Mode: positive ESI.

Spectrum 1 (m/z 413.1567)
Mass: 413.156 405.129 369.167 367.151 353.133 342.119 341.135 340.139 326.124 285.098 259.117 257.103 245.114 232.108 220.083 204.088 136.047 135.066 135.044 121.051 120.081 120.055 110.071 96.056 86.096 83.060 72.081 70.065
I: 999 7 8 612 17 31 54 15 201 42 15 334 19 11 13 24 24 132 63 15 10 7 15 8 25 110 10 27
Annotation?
Mass differences fit CH2O2 to 367.151. Small ions: 135.066 C6H7N4+, 83.060 C4H7N2+. Candidate ion formulas, none certain: C19H21N6O5+, score 0.67. The first would be C19H20N6O5 as [M+H]+. It comes off at 201 s.

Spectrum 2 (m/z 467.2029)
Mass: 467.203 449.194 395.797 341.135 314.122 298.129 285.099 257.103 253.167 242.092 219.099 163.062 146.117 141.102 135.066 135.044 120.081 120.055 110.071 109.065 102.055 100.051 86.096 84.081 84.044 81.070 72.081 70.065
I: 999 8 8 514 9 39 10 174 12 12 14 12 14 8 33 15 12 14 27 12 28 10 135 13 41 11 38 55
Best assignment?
Small ions: 135.066 C6H7N4+, 86.096 C5H12N+, 84.044 C4H6NO+, 72.081 C4H10N+, 70.065 C4H8N+. Candidate ion formulas, none certain: C23H27N6O5+, score 0.32. It comes off at 202 s.

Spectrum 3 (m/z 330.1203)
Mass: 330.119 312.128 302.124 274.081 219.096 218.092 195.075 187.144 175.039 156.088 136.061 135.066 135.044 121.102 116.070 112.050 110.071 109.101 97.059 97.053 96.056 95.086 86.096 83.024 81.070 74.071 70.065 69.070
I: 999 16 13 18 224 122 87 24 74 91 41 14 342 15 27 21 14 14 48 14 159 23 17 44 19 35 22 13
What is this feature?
Small ions: 136.061 C5H6N5+, 116.070 C5H10NO2+, 96.056 C4H6N3+, 83.024 C3H3N2O+, 74.071 C2H8N3+. It comes off at 202 s.

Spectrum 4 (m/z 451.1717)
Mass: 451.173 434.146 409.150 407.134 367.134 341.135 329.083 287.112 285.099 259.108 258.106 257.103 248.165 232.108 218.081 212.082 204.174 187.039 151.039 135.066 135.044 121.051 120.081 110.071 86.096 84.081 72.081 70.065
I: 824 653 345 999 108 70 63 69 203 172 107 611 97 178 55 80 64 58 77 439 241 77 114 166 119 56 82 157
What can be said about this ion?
Mass differences fit NH3 to 434.146. Small ions: 135.066 C6H7N4+, 120.081 C8H10N+, 110.071 C5H8N3+, 86.096 C5H12N+, 70.065 C4H8N+. Candidate ion formulas, none certain: C22H23N6O5+, score 0.29. It comes off at 203 s.

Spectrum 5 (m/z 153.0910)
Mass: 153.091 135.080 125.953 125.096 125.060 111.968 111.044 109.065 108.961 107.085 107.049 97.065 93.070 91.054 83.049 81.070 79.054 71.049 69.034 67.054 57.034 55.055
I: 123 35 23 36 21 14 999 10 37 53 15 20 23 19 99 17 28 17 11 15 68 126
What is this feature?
Mass differences fit C3H6 to 111.044. Fragments: 111.044 C6H7O2+, 83.049 C5H7O+, 57.034 C3H5O+, 55.055 C4H7+. C9H13O2+; most likely C9H12O2 as [M+H]+. No structure assigned. (p = 0.80). It comes off at 204 s.
Candidates for C9H12O2 [M+H]+, with the chance of each: 9% 2-Isopropyl-1,4-benzenediol, CC(C)c1cc(O)ccc1O; 7% 4-butylcyclopent-4-ene-1,3-dione, CCCCC1=CC(=O)CC1=O; 5% 3-butylidene-5-methylfuran-2-one, CCCC=C1C=C(C)OC1=O; 79% something else

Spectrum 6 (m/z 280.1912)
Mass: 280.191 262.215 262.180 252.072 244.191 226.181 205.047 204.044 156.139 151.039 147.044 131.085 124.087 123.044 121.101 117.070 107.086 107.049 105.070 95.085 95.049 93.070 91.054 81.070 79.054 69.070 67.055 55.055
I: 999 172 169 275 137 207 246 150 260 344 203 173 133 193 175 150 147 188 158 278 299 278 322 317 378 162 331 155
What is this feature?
Mass differences fit H2O to 262.180. Tentative composition C16H26NO3+. A better scan would help confirm this. (p = 0.89). It comes off at 205 s.

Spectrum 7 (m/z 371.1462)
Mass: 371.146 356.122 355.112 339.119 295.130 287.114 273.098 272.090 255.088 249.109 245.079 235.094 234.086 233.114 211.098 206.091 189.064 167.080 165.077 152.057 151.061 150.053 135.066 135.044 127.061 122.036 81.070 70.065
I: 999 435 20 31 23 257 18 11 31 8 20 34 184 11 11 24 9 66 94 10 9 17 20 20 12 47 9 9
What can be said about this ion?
Tentative composition C19H24NaO6+. Another ion of the same compound would help confirm this. (p = 0.59). It comes off at 206 s.

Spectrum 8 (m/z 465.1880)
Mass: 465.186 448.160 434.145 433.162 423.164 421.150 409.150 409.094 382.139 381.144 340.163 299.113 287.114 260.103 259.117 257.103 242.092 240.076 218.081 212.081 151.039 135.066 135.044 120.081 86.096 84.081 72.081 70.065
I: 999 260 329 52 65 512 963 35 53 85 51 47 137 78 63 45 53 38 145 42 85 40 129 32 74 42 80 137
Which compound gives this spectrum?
Mass differences fit CH5N to 434.145. Peaks explained: 448.160 C23H22N5O5+, 434.145 C22H20N5O5+, 421.150 C22H21N4O5+, 409.150 C21H21N4O5+, 287.114 C14H15N4O3+, 218.081 C12H12NO3+. Tentative composition C23H25N6O5+. (p = 0.53). It comes off at 207 s.

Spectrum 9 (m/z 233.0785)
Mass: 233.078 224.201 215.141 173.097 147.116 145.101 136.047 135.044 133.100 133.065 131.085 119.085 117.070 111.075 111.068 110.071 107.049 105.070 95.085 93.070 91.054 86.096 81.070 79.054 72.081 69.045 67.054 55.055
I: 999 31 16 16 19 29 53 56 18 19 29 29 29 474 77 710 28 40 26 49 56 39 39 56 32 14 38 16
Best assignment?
Ion formula C11H14NaO4+; adduct and structure open. A better scan would help confirm this. It comes off at 208 s.

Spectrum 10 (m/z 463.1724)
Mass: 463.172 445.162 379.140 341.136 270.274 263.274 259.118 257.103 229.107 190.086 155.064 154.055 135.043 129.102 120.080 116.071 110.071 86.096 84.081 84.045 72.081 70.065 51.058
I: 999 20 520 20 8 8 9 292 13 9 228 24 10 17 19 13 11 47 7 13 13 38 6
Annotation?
Small ions: 86.096 C5H12N+, 70.065 C4H8N+. It comes off at 209 s.

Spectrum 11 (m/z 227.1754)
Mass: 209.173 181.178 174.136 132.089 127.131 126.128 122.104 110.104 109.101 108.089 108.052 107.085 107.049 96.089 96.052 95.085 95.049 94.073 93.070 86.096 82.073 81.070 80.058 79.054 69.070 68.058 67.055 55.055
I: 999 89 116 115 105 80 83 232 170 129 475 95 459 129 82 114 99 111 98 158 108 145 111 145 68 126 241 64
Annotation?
Small ions: 109.101 C8H13+, 86.096 C5H12N+, 81.070 C6H9+, 79.054 C6H7+, 67.055 C5H7+. It comes off at 210 s.

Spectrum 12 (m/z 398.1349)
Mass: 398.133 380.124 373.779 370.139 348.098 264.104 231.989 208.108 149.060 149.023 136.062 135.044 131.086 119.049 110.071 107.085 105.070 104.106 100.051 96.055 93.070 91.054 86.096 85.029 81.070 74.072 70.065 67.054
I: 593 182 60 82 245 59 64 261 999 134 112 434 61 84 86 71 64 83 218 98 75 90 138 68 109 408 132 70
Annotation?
Mass differences fit H2O to 380.124. Assigned ions: 149.060 C9H9O2+, 135.044 C8H7O2+. Tentative composition C20H20N3O6+. (p = 0.70). It comes off at 213 s.

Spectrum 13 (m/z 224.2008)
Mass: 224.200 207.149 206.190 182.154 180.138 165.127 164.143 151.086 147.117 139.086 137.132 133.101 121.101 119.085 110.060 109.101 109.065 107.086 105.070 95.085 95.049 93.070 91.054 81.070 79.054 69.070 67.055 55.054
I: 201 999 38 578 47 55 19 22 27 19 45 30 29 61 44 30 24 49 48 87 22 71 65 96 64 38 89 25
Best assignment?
Mass differences fit C3H6 to 182.154. C14H26NO+; most likely C14H25NO as [M+H]+. No structure assigned. It comes off at 214 s.

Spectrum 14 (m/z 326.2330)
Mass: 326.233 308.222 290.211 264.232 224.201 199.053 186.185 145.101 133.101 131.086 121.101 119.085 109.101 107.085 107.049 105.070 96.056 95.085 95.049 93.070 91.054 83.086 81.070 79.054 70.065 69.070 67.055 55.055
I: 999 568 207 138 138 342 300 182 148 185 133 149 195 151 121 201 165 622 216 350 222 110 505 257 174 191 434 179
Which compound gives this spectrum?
Mass differences fit H2O to 308.222, 2 H2O to 290.211. Fragments: 308.222 C18H30NO3+, 95.085 C7H11+. Tentative composition C18H32NO4+. (p = 0.70). It comes off at 214 s.

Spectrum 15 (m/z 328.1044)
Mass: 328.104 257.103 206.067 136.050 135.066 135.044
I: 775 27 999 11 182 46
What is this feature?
Small ions: 135.066 C6H7N4+. Candidate ion formulas, none certain: C15H14N5O4+, score 0.13. It comes off at 215 s.

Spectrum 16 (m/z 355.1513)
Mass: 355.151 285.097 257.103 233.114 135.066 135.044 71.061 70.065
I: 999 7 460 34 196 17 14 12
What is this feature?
Tentative composition C19H24NaO5+. Another ion of the same compound would help confirm this. It comes off at 217 s.

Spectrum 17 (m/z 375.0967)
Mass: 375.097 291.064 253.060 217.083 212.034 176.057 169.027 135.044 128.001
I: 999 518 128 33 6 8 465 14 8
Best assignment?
Candidate ion formulas, none certain: C13H19N4O7S+, score 0.38. It comes off at 217 s.

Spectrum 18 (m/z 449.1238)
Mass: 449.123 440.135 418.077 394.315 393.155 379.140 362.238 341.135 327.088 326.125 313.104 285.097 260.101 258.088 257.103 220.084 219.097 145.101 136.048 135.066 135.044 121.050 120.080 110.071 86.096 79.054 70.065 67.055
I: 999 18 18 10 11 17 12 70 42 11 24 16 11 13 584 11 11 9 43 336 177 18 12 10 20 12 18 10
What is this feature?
Peaks explained: 341.135 C16H17N6O3+, 135.066 C6H7N4+. Tentatively CN1C(=O)C(=Nc2nc(Cc3ccc4c(c3)OCO4)cn2C)NC1=NCCS(=O)(=O)O or a related isomer (C18H20N6O6S, [M+H]+). Likely class: Carboxylic acids and derivatives. (p = 0.52). It comes off at 217 s.
Candidates for C18H20N6O6S [M+H]+, with the chance of each: 28% CN1C(=O)C(=Nc2nc(Cc3ccc4c(c3)OCO4)cn2C)NC1=NCCS(=O)(=O)O; 72% something else

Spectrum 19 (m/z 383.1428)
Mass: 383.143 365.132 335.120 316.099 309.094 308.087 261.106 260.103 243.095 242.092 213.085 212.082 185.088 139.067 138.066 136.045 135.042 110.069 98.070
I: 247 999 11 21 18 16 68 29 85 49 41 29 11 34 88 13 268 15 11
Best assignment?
Mass differences fit H2O to 365.132. Ion formula C20H20N3O5+; adduct and structure open. The selected precursor is its M+1 isotope peak. It comes off at 220 s.

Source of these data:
Source given for the study: environmental samples
MS platform: Q Exactive
Method: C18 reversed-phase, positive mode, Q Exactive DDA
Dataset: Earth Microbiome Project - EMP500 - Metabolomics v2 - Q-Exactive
